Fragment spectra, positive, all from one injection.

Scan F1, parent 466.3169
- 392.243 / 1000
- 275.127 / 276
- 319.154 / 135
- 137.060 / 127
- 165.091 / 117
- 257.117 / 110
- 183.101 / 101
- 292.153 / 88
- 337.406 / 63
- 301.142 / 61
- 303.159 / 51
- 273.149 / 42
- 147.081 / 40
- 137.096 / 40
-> Ion formula probably C26H44NO6+. tR 409 s.
Peak formulas, by exact mass: 392.243 C22H34NO5+ loss of C4H10O; 292.153 C16H22NO4+ loss of C10H22O2; 183.101 C10H15O3+; 165.091 C10H13O2+; 137.060 C8H9O2+

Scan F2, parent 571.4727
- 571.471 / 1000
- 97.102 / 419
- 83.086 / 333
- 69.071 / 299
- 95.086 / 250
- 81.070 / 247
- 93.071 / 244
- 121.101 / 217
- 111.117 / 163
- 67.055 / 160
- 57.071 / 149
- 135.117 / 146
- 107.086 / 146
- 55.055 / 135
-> Ion formula probably C37H63O4+. tR 410 s.
Peak formulas, by exact mass: 571.471 precursor; 135.117 C10H15+; 121.101 C9H13+; 111.117 C8H15+; 107.086 C8H11+; 97.102 C7H13+; 95.086 C7H11+; 93.071 C7H9+; 83.086 C6H11+; 81.070 C6H9+; 69.071 C5H9+; 67.055 C5H7+; 57.071 C4H9+; 55.055 C4H7+

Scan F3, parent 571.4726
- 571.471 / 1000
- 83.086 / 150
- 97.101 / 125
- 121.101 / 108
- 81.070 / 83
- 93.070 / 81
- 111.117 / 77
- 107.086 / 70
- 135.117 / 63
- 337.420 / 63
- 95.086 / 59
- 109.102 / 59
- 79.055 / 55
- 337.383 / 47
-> Ion formula probably C37H63O4+. tR 411 s.
Peak formulas, by exact mass: 571.471 precursor; 337.383 C24H49+; 135.117 C10H15+; 121.101 C9H13+; 111.117 C8H15+; 109.102 C8H13+; 107.086 C8H11+; 97.101 C7H13+; 95.086 C7H11+; 93.070 C7H9+; 83.086 C6H11+; 81.070 C6H9+; 79.055 C6H7+

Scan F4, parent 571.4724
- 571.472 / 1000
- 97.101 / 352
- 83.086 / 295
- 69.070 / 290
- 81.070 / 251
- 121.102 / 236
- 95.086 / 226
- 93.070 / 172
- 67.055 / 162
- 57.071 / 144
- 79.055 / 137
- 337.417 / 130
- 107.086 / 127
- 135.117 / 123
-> Ion formula probably C37H63O4+. tR 413 s.
Peak formulas, by exact mass: 571.472 precursor; 135.117 C10H15+; 121.102 C9H13+; 107.086 C8H11+; 97.101 C7H13+; 95.086 C7H11+; 93.070 C7H9+; 83.086 C6H11+; 81.070 C6H9+; 79.055 C6H7+; 69.070 C5H9+; 67.055 C5H7+; 57.071 C4H9+

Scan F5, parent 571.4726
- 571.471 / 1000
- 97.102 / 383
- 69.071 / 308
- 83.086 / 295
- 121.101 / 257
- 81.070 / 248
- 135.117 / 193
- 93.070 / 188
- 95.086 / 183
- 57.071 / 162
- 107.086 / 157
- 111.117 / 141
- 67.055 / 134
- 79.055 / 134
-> Ion formula probably C37H63O4+. tR 414 s.
Peak formulas, by exact mass: 571.471 precursor; 135.117 C10H15+; 121.101 C9H13+; 111.117 C8H15+; 107.086 C8H11+; 97.102 C7H13+; 95.086 C7H11+; 93.070 C7H9+; 83.086 C6H11+; 81.070 C6H9+; 79.055 C6H7+; 69.071 C5H9+; 67.055 C5H7+; 57.071 C4H9+

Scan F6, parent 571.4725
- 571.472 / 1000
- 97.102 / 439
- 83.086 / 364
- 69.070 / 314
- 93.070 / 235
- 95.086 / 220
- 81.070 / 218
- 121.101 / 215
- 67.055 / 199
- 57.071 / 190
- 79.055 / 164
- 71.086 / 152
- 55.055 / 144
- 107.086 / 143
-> Ion formula probably C37H63O4+. tR 417 s.
Peak formulas, by exact mass: 571.472 precursor; 121.101 C9H13+; 107.086 C8H11+; 97.102 C7H13+; 95.086 C7H11+; 93.070 C7H9+; 83.086 C6H11+; 81.070 C6H9+; 79.055 C6H7+; 71.086 C5H11+; 69.070 C5H9+; 67.055 C5H7+; 57.071 C4H9+; 55.055 C4H7+

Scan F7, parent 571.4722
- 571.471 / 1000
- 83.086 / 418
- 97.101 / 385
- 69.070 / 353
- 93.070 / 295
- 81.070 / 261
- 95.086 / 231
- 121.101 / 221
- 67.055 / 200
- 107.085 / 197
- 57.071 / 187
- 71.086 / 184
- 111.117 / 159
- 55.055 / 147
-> Ion formula probably C37H63O4+. tR 418 s.
Peak formulas, by exact mass: 571.471 precursor; 121.101 C9H13+; 111.117 C8H15+; 107.085 C8H11+; 97.101 C7H13+; 95.086 C7H11+; 93.070 C7H9+; 83.086 C6H11+; 81.070 C6H9+; 71.086 C5H11+; 69.070 C5H9+; 67.055 C5H7+; 57.071 C4H9+; 55.055 C4H7+

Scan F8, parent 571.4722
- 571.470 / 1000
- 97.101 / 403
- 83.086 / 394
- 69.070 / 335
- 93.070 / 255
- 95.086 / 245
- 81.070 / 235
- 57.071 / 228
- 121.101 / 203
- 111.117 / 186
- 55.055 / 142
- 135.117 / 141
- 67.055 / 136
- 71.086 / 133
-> Ion formula probably C37H63O4+. tR 419 s.
Peak formulas, by exact mass: 571.470 precursor; 135.117 C10H15+; 121.101 C9H13+; 111.117 C8H15+; 97.101 C7H13+; 95.086 C7H11+; 93.070 C7H9+; 83.086 C6H11+; 81.070 C6H9+; 71.086 C5H11+; 69.070 C5H9+; 67.055 C5H7+; 57.071 C4H9+; 55.055 C4H7+

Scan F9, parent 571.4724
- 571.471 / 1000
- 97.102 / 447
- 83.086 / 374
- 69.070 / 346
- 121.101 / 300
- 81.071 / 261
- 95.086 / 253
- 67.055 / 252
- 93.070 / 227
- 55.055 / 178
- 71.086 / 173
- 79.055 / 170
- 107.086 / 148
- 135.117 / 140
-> Ion formula probably C37H63O4+. tR 420 s.
Peak formulas, by exact mass: 571.471 precursor; 135.117 C10H15+; 121.101 C9H13+; 107.086 C8H11+; 97.102 C7H13+; 95.086 C7H11+; 93.070 C7H9+; 83.086 C6H11+; 81.071 C6H9+; 79.055 C6H7+; 71.086 C5H11+; 69.070 C5H9+; 67.055 C5H7+; 55.055 C4H7+

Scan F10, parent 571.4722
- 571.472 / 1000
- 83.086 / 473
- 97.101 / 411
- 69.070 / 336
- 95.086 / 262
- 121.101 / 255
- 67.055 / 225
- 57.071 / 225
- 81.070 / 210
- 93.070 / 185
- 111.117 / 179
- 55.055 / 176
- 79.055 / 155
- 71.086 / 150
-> Ion formula probably C37H63O4+. tR 421 s.
Peak formulas, by exact mass: 571.472 precursor; 121.101 C9H13+; 111.117 C8H15+; 97.101 C7H13+; 95.086 C7H11+; 93.070 C7H9+; 83.086 C6H11+; 81.070 C6H9+; 79.055 C6H7+; 71.086 C5H11+; 69.070 C5H9+; 67.055 C5H7+; 57.071 C4H9+; 55.055 C4H7+

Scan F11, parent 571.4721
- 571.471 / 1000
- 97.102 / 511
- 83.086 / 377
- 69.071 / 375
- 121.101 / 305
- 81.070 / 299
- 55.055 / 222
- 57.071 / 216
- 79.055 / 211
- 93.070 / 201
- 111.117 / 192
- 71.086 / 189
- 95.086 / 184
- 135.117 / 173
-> Ion formula probably C37H63O4+. tR 423 s.
Peak formulas, by exact mass: 571.471 precursor; 135.117 C10H15+; 121.101 C9H13+; 111.117 C8H15+; 97.102 C7H13+; 95.086 C7H11+; 93.070 C7H9+; 83.086 C6H11+; 81.070 C6H9+; 79.055 C6H7+; 71.086 C5H11+; 69.071 C5H9+; 57.071 C4H9+; 55.055 C4H7+

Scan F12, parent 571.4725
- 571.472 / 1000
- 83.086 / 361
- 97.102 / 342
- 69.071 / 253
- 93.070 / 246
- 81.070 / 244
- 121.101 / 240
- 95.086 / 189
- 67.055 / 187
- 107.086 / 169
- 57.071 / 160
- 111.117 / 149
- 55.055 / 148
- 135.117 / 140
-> Ion formula probably C37H63O4+. tR 424 s.
Peak formulas, by exact mass: 571.472 precursor; 135.117 C10H15+; 121.101 C9H13+; 111.117 C8H15+; 107.086 C8H11+; 97.102 C7H13+; 95.086 C7H11+; 93.070 C7H9+; 83.086 C6H11+; 81.070 C6H9+; 69.071 C5H9+; 67.055 C5H7+; 57.071 C4H9+; 55.055 C4H7+

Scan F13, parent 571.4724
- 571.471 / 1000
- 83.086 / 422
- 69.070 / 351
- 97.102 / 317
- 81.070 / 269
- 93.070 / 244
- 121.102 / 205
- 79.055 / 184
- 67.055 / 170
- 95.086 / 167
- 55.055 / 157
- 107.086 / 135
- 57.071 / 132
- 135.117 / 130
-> Ion formula probably C37H63O4+. tR 424 s.
Peak formulas, by exact mass: 571.471 precursor; 135.117 C10H15+; 121.102 C9H13+; 107.086 C8H11+; 97.102 C7H13+; 95.086 C7H11+; 93.070 C7H9+; 83.086 C6H11+; 81.070 C6H9+; 79.055 C6H7+; 69.070 C5H9+; 67.055 C5H7+; 57.071 C4H9+; 55.055 C4H7+

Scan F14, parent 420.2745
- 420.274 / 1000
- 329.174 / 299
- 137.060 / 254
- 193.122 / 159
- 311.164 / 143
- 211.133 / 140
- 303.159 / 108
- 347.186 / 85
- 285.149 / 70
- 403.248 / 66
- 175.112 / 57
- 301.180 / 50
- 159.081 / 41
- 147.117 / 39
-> Neutral losses: NH3 to 403.248. Ranked ion formulas (unconfirmed): C24H38NO5+ 0.73. If C24H38NO5+: peaks explained: 403.248 C24H35O5+, 347.186 C20H27O5+, 303.159 C18H23O4+, 301.180 C19H25O3+, 211.133 C12H19O3+, 193.122 C12H17O2+, 175.112 C12H15O+, 159.081 C11H11O+, 147.117 C11H15+, 137.060 C8H9O2+. tR 425 s.

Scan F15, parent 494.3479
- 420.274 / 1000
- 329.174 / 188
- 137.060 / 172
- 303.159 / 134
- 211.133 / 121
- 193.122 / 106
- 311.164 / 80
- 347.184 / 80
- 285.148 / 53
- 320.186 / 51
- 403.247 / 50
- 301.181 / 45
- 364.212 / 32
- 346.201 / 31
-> Ion formula probably C28H48NO6+. tR 425 s.
Peak formulas, by exact mass: 420.274 C24H38NO5+ loss of C4H10O; 320.186 C18H26NO4+ loss of C10H22O2; 211.133 C12H19O3+; 193.122 C12H17O2+; 137.060 C8H9O2+

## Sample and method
Species: Zamia pumila
Instrument: Orbitrap Fusion
Setting: botanical garden, adult live plants
Material: leaf
Dataset: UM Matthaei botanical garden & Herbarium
